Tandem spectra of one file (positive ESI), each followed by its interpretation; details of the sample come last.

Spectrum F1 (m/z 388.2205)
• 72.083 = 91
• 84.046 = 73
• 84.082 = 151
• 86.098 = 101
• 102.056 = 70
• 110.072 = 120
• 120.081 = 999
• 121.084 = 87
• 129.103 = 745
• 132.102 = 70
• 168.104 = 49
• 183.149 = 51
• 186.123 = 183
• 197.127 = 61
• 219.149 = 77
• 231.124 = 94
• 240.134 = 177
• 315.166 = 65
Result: Low-mass fragments fit 120.081 C8H10N+, 102.056 C4H8NO2+. Commonly read as 120.081 (phenylalanine immonium), though other structures fit. tR 3.4 min.

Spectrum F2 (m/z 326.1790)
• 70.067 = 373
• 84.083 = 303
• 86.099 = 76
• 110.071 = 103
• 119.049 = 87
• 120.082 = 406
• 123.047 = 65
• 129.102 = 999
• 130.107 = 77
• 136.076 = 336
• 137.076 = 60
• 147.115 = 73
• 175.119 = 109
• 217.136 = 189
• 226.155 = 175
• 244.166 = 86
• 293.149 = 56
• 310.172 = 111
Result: Low-mass fragments fit 120.082 C8H10N+, 110.071 C5H8N3+. Commonly read as 120.082 (phenylalanine immonium), though other structures fit. tR 3.4 min.

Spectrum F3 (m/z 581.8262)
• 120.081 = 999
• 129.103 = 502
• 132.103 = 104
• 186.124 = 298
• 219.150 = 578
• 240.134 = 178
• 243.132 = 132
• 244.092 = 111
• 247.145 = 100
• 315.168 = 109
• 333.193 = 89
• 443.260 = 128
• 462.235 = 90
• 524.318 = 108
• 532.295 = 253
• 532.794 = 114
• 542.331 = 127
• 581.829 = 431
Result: Low-mass fragments fit 120.081 C8H10N+. Commonly read as 120.081 (phenylalanine immonium), though other structures fit. tR 3.4 min.

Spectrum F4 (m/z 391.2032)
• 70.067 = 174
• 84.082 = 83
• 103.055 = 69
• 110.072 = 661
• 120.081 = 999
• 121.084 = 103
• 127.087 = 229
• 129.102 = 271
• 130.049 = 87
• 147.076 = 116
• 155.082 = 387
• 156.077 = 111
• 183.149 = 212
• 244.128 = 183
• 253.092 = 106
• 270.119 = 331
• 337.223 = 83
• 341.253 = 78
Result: Low-mass fragments fit 147.076 C5H11N2O3+, 120.081 C8H10N+, 103.055 C8H7+, 84.082 C5H10N+. Commonly read as 120.081 (phenylalanine immonium), though other structures fit. tR 3.4 min.

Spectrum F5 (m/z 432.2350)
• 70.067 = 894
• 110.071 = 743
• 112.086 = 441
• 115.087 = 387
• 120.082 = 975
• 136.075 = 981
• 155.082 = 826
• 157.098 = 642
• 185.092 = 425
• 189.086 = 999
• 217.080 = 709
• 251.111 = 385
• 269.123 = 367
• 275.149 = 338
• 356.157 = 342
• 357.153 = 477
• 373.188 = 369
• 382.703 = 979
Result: Low-mass fragments fit 120.082 C8H10N+, 115.087 C5H11N2O+, 110.071 C5H8N3+. Commonly read as 120.082 (phenylalanine immonium), 110.071 (histidine immonium), though other structures fit. tR 3.4 min.

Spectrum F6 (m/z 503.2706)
• 84.045 = 61 (C4H6NO+)
• 86.098 = 329 (C5H12N+)
• 102.056 = 157 (C4H8NO2+)
• 132.102 = 320 (C6H14NO2+)
• 195.076 = 50
• 197.128 = 311 (C10H17N2O2+)
• 198.132 = 40
• 213.087 = 78 (C9H13N2O4+)
• 215.139 = 626 (C10H19N2O3+)
• 216.142 = 81
• 225.123 = 37
• 231.097 = 174 (C9H15N2O5+)
• 241.082 = 92 (C10H13N2O5+)
• 243.134 = 999 (C11H19N2O4+)
• 244.137 = 143
• 259.092 = 93 (C10H15N2O6+)
• 261.144 = 66 (C11H21N2O5+)
• 372.176 = 99 (C16H26N3O7+ loss of C6H13NO2)
Result: Tentatively CC(C)CC(N)C(=O)NC(CCC(=O)O)C(=O)NC(CCC(=O)O)C(=O)NC(CC(C)C)C(=O)O or a related isomer (C22H38N4O9, [M+H]+). Likely class: Polypeptides. Estimated probability 0.52. tR 3.4 min.
Candidates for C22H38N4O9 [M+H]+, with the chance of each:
- CC(C)CC(N)C(=O)NC(CCC(=O)O)C(=O)NC(CCC(=O)O)C(=O)NC(CC(C)C)C(=O)O, p=0.34
- other, p=0.66

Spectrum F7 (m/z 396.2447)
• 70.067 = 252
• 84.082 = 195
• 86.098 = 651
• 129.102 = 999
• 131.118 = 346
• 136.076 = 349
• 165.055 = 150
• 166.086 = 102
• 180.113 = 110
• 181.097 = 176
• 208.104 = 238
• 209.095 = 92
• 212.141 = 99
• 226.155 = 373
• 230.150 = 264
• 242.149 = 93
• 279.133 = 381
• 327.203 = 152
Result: Low-mass fragments fit 86.098 C5H12N+, 84.082 C5H10N+. Commonly read as 86.098 (leucine or isoleucine immonium), 84.082 (lysine or pipecolate immonium), though other structures fit. tR 3.4 min.

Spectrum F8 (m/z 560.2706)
• 70.067 = 43
• 120.081 = 124 (C8H10N+)
• 141.102 = 248 (C7H13N2O+)
• 142.105 = 22
• 169.097 = 378 (C8H13N2O2+)
• 170.100 = 35
• 217.133 = 80
• 227.102 = 15
• 245.113 = 999
• 246.117 = 107
• 247.116 = 15
• 298.155 = 37
• 316.165 = 84 (C17H22N3O3+)
• 392.181 = 97
• 393.185 = 22
• 413.217 = 19
• 489.234 = 33
• 560.270 = 119 (C27H38N5O8+ (precursor))
Result: Likely CC(N)C(=O)N1CCCC1C(=O)NC(Cc1ccccc1)C(=O)N1CCCC1C(=O)NC(CCC(=O)O)C(=O)O or a close isomer (C27H37N5O8, [M+H]+). Likely class: Polypeptides. Estimated probability 0.78. tR 3.4 min.
Candidates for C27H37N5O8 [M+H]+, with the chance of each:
- CC(N)C(=O)N1CCCC1C(=O)NC(Cc1ccccc1)C(=O)N1CCCC1C(=O)NC(CCC(=O)O)C(=O)O, p=0.78
- other, p=0.22

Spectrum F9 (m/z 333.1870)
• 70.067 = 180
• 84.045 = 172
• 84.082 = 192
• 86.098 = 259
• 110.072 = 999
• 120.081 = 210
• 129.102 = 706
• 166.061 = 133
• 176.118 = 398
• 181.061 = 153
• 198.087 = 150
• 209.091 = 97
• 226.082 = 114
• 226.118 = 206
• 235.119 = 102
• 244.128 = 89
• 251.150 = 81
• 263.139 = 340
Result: Low-mass fragments fit 120.081 C8H10N+, 86.098 C5H12N+, 84.082 C5H10N+, 84.045 C4H6NO+. Commonly read as 120.081 (phenylalanine immonium), 86.098 (leucine or isoleucine immonium), 84.082 (lysine or pipecolate immonium), though other structures fit. tR 3.5 min.

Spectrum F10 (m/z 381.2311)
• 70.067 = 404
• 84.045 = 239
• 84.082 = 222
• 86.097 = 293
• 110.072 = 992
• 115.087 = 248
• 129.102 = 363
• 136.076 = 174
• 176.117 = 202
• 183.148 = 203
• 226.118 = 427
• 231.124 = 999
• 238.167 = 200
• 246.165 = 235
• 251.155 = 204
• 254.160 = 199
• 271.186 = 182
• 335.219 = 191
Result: Low-mass fragments fit 115.087 C5H11N2O+, 86.097 C5H12N+, 84.082 C5H10N+, 84.045 C4H6NO+. Commonly read as 86.097 (leucine or isoleucine immonium), 84.082 (lysine or pipecolate immonium), 84.045 (glutamate or glutamine fragment), though other structures fit. tR 3.5 min.

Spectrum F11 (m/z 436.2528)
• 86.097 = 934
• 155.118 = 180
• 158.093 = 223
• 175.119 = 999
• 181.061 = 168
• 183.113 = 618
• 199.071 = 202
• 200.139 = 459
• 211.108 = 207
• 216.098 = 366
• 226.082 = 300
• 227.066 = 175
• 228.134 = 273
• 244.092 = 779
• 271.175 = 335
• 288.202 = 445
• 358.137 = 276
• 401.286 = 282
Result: Low-mass fragments fit 158.093 C6H12N3O2+, 86.097 C5H12N+. Commonly read as 86.097 (leucine or isoleucine immonium), though other structures fit. tR 3.5 min.

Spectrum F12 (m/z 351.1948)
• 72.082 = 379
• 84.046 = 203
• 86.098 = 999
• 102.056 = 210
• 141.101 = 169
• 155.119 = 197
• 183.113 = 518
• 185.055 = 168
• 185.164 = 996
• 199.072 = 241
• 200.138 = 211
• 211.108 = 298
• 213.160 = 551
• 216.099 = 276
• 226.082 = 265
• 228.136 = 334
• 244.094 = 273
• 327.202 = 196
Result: Low-mass fragments fit 155.119 C8H15N2O+, 102.056 C4H8NO2+, 86.098 C5H12N+. Commonly read as 86.098 (leucine or isoleucine immonium), though other structures fit. tR 3.5 min.

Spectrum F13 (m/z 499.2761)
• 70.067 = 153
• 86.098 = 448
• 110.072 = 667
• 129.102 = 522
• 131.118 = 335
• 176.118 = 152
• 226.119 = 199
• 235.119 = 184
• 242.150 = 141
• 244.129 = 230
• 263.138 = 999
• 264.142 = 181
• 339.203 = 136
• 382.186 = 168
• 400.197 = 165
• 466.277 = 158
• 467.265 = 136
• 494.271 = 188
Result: Low-mass fragments fit 110.072 C5H8N3+, 86.098 C5H12N+. Commonly read as 110.072 (histidine immonium), 86.098 (leucine or isoleucine immonium), though other structures fit. tR 3.5 min.

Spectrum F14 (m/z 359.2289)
• 86.098 = 496 (C5H12N+)
• 87.056 = 78 (C3H7N2O+)
• 98.025 = 64 (C4H4NO2+)
• 110.024 = 87 (C5H4NO2+)
• 113.108 = 92 (C6H13N2+)
• 132.102 = 189 (C6H14NO2+)
• 138.091 = 197 (C6H10N4+•)
• 141.102 = 534 (C7H13N2O+)
• 155.118 = 820 (C8H15N2O+)
• 156.120 = 60
• 166.086 = 180 (C9H12NO2+ loss of C7H19N3O3)
• 171.113 = 85 (C8H15N2O2+ loss of C8H16N2O3)
• 183.113 = 470 (C9H15N2O2+ loss of C7H16N2O3)
• 184.115 = 52
• 200.139 = 999 (C9H18N3O2+ loss of C7H13NO3)
• 201.142 = 102
• 245.185 = 64
• 325.176 = 89
Result: C16H31N4O5+; most likely C16H30N4O5 as [M+H]+. No structure assigned. Likely class: Polypeptides. Estimated probability 1.00. tR 3.5 min.
Candidates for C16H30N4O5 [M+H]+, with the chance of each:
- Asn-Leu-Leu, CC(C)CC(NC(=O)C(CC(C)C)NC(=O)C(N)CC(N)=O)C(=O)O, p=0.30
- other, p=0.70

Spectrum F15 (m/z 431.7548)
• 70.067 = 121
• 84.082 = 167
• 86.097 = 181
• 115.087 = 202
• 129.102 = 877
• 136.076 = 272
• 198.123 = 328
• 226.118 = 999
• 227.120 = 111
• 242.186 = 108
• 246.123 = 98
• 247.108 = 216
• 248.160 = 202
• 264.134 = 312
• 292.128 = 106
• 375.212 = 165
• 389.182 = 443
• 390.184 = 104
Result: Low-mass fragments fit 115.087 C5H11N2O+, 86.097 C5H12N+. Commonly read as 86.097 (leucine or isoleucine immonium), though other structures fit. tR 3.5 min.

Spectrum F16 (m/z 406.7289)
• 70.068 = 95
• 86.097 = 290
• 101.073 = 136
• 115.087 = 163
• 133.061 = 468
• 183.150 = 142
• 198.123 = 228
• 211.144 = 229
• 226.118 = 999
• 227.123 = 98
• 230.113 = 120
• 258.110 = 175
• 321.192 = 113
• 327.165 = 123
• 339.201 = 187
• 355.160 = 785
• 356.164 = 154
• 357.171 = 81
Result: Low-mass fragments fit 115.087 C5H11N2O+, 86.097 C5H12N+. Commonly read as 86.097 (leucine or isoleucine immonium), though other structures fit. tR 3.5 min.

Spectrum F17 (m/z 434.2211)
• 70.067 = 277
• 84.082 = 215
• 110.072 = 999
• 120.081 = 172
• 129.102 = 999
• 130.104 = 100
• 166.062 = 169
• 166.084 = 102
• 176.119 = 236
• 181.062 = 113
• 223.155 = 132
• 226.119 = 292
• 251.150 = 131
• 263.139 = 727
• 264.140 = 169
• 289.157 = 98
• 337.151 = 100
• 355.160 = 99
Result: Low-mass fragments fit 120.081 C8H10N+, 110.072 C5H8N3+, 84.082 C5H10N+. Commonly read as 120.081 (phenylalanine immonium), 110.072 (histidine immonium), 84.082 (lysine or pipecolate immonium), though other structures fit. tR 3.6 min.

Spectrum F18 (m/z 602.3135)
• 87.057 = 101 (C3H7N2O+)
• 183.149 = 130
• 187.142 = 125
• 199.071 = 114
• 200.139 = 293
• 211.145 = 111 (C11H19N2O2+)
• 215.139 = 128
• 216.098 = 280 (C8H14N3O4+)
• 226.082 = 156 (C9H12N3O4+)
• 227.068 = 97
• 228.134 = 146 (C10H18N3O3+)
• 244.092 = 999
• 339.168 = 86
• 341.108 = 107
• 358.134 = 517
• 359.134 = 149
• 471.217 = 141
• 520.787 = 119
Result: Tentatively CC(C)CC(NC(=O)C(CC(C)C)NC(=O)C(CC(N)=O)NC(=O)C(CCC(=O)O)NC(=O)C(N)CC(N)=O)C(=O)O or a related isomer (C25H43N7O10, [M+H]+). Estimated probability 0.52. tR 3.6 min.
Candidates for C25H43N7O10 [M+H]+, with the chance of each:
- CC(C)CC(NC(=O)C(CC(C)C)NC(=O)C(CC(N)=O)NC(=O)C(CCC(=O)O)NC(=O)C(N)CC(N)=O)C(=O)O, p=0.17
- CCC(C)C(NC(=O)C(CC(N)=O)NC(=O)C(CCC(=O)O)NC(=O)C(N)CC(N)=O)C(=O)NC(CC(C)C)C(=O)O (in silico), p=0.03
- other, p=0.80

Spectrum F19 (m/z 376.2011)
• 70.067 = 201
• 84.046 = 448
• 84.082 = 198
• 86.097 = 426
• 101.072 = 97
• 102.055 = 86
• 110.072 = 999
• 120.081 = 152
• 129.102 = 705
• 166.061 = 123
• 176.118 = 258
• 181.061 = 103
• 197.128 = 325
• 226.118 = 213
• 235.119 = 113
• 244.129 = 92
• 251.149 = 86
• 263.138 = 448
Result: Low-mass fragments fit 120.081 C8H10N+, 102.055 C4H8NO2+, 101.072 C4H9N2O+, 86.097 C5H12N+, 84.046 C4H6NO+. Commonly read as 120.081 (phenylalanine immonium), 86.097 (leucine or isoleucine immonium), 84.046 (glutamate or glutamine fragment), though other structures fit. tR 3.7 min.

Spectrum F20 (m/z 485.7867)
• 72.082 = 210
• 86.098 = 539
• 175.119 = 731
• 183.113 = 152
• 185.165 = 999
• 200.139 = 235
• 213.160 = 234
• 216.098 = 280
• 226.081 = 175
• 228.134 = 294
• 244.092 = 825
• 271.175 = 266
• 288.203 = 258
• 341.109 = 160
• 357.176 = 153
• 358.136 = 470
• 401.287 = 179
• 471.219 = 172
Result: Low-mass fragments fit 86.098 C5H12N+. Commonly read as 86.098 (leucine or isoleucine immonium), though other structures fit. tR 3.7 min.

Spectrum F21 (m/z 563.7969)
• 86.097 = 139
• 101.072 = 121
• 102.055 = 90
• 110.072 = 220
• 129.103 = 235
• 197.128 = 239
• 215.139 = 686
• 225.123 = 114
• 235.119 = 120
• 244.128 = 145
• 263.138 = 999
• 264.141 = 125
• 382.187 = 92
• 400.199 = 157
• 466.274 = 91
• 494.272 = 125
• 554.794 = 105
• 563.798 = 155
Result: Low-mass fragments fit 102.055 C4H8NO2+, 101.072 C4H9N2O+, 86.097 C5H12N+. tR 3.7 min.

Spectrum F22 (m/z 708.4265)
• 169.134 = 87 (C9H17N2O+)
• 197.128 = 173
• 199.108 = 132 (C9H15N2O3+)
• 213.123 = 807 (C8H15N5O2+•)
• 214.126 = 87
• 296.196 = 162
• 298.176 = 650
• 299.178 = 100
• 312.192 = 89
• 369.250 = 186
• 395.263 = 92
• 397.244 = 999
• 398.246 = 218
• 468.319 = 148
• 478.302 = 132
• 496.312 = 978 (C19H42N7O8+)
• 497.315 = 277
• 708.428 = 174 (C34H58N7O9+ (precursor))
Result: Likely CC(C)C(NC(=O)C(NC(=O)C1CCCN1C(=O)C(N)C(C)O)C(C)C)C(=O)NC(C(=O)N1CCCC1C(=O)N1CCCC1C(=O)O)C(C)C or a close isomer (C34H57N7O9, [M+H]+). Likely class: Polypeptides. Estimated probability 0.80. tR 3.7 min.
Candidates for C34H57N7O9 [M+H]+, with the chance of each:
- CC(C)C(NC(=O)C(NC(=O)C1CCCN1C(=O)C(N)C(C)O)C(C)C)C(=O)NC(C(=O)N1CCCC1C(=O)N1CCCC1C(=O)O)C(C)C, p=0.80
- other, p=0.20

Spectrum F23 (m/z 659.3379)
• 70.067 = 26
• 169.098 = 29
• 171.113 = 37
• 217.133 = 221
• 218.137 = 33
• 245.113 = 999 (C10H17N2O5+)
• 246.116 = 122
• 268.165 = 105
• 269.167 = 20
• 316.166 = 27
• 387.239 = 40
• 392.181 = 65
• 393.184 = 18
• 415.234 = 38
• 489.233 = 200 (C19H33N6O9+ loss of C13H14)
• 490.236 = 56
• 560.269 = 31
• 659.336 = 32 (C32H47N6O9+ (precursor))
Result: Likely CC(NC(=O)C(N)C(C)C)C(=O)N1CCCC1C(=O)NC(Cc1ccccc1)C(=O)N1CCCC1C(=O)NC(CCC(=O)O)C(=O)O or a close isomer (C32H46N6O9, [M+H]+). Likely class: Carboxylic acids and derivatives. Estimated probability 0.80. tR 3.7 min.
Candidates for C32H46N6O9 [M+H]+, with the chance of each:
- CC(NC(=O)C(N)C(C)C)C(=O)N1CCCC1C(=O)NC(Cc1ccccc1)C(=O)N1CCCC1C(=O)NC(CCC(=O)O)C(=O)O, p=0.80
- other, p=0.20

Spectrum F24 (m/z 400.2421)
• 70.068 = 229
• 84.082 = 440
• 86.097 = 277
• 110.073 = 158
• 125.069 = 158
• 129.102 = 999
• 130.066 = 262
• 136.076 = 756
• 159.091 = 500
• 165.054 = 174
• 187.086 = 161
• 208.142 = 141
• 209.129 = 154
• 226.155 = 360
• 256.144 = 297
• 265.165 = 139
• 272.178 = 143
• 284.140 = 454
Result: Low-mass fragments fit 159.091 C10H11N2+, 130.066 C9H8N+, 86.097 C5H12N+. Commonly read as 159.091 (tryptophan immonium), 130.066 (indole methylene), 86.097 (leucine or isoleucine immonium), though other structures fit. tR 3.7 min.

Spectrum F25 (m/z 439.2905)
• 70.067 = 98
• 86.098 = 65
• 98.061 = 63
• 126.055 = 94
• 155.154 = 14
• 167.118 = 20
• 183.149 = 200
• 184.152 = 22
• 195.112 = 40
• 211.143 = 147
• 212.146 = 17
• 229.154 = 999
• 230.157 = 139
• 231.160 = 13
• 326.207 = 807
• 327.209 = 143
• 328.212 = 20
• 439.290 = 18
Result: Low-mass fragments fit 98.061 C5H8NO+, 86.098 C5H12N+. tR 3.8 min.

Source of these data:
Source given for the study: food metagenome
Instrument: maXis
Preparation in this study: Standard ethanol extraction of food; C18 reversed-phase UHPLC; Bruker maXis Impact qTOF, positive polarity LC-MS/MS.
Method: C18 UHPLC, positive mode, maXis Impact
Extract: ethanol
Dataset: GFOP - Food - plate25 complex mixed
Accession: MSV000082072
